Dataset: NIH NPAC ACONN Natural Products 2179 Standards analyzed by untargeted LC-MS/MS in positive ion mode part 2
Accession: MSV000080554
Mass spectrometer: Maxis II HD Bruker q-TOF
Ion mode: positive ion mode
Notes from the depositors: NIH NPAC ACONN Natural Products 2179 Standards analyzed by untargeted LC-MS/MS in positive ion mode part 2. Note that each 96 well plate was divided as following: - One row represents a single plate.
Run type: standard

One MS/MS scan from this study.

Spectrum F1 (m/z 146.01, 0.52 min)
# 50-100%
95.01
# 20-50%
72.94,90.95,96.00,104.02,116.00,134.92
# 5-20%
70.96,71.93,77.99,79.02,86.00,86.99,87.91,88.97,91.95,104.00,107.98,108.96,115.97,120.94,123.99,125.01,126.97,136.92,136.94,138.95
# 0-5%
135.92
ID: Reads as inorganic or metal-containing ion. This scan alone may not settle the call. Confidence 0.78.
